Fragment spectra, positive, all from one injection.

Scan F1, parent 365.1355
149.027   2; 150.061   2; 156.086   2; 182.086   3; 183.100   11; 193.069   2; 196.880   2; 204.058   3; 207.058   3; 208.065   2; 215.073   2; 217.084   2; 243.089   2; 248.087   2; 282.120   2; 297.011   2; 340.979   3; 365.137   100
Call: Tentative composition C20H22NaO5+. This ion alone may not settle the call. It comes off at 0.9 min.

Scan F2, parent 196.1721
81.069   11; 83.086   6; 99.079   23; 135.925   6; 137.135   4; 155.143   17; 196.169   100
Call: Tentative composition C12H22NO+. Estimated probability 0.82. It comes off at 11.0 min.
Peaks: 81.069 = C6H9+ | 83.086 = C6H11+ | 155.143 = C10H19O+ | 196.169 = C12H22NO+ precursor

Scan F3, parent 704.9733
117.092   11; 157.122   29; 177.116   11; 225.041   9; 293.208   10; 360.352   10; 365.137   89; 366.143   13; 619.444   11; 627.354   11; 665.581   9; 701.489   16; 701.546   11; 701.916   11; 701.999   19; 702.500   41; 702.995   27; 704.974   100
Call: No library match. Formula: undetermined. By mass alone: 117.092 C6H13O2+. It comes off at 9.0 min.

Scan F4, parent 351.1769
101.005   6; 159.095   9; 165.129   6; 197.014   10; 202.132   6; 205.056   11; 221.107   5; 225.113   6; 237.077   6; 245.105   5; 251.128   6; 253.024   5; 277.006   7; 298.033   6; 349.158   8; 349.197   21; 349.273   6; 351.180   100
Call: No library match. Formula: undetermined. It comes off at 4.1 min.

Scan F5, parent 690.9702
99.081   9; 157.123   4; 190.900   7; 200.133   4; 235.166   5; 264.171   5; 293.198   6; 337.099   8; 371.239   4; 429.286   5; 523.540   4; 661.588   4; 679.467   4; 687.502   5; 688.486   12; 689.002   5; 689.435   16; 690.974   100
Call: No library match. Formula: undetermined. By mass alone: 157.123 C9H17O2+, 99.081 C6H11O+. It comes off at 8.7 min.

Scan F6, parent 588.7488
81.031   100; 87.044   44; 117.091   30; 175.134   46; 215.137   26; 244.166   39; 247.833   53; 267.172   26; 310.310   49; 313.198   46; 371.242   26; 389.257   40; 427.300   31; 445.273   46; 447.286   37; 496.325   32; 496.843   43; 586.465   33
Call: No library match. Formula: undetermined. By mass alone: 117.091 C6H13O2+, 87.044 C4H7O2+. It comes off at 9.1 min.

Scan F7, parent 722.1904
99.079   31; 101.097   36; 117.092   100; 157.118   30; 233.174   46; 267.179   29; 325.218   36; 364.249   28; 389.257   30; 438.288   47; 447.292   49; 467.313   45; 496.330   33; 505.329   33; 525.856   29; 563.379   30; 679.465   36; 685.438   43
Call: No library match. Formula: undetermined. By mass alone: 117.092 C6H13O2+, 101.097 C6H13O+. It comes off at 10.9 min.

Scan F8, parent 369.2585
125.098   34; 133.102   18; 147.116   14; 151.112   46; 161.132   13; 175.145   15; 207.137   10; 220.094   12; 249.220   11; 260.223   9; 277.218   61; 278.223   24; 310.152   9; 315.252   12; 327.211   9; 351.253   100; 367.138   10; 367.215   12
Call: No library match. Formula: undetermined. By mass alone: 151.112 C10H15O+, 147.116 C11H15+, 133.102 C10H13+. It comes off at 5.7 min.

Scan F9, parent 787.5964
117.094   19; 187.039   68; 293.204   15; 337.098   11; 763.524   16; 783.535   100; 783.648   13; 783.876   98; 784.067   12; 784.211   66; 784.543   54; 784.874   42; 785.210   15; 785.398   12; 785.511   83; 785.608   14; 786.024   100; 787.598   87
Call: Tentative composition C43H84N2O8P+. Some main peaks are unassigned, so the spectrum may be mixed. It comes off at 9.9 min.

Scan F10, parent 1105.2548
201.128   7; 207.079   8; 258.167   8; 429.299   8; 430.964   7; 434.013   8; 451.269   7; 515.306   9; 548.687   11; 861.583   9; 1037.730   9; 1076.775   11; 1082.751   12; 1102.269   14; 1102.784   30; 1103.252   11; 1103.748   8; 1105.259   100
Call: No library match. Formula: undetermined. It comes off at 11.0 min.

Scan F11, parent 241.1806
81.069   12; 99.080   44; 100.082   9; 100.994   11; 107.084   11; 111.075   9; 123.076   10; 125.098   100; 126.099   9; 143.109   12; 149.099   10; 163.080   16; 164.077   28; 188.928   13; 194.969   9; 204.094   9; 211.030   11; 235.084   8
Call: Tentative composition C14H25O3+. This scan alone may not settle the call. Some main peaks are unassigned, so the spectrum may be mixed. It comes off at 4.4 min.

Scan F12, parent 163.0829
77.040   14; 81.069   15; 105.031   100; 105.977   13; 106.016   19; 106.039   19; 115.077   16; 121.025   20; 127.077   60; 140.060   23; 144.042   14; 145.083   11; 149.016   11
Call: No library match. Formula: undetermined. By mass alone: 106.039 C5H4N3+, 81.069 C6H9+. It comes off at 0.7 min.

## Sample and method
Species: Homo sapiens
Mass spectrometer: maXis
Sample metadata: material: feces
Data set: Danone fermentation study
Tags: fecal, fermentation, fermented foods
Repository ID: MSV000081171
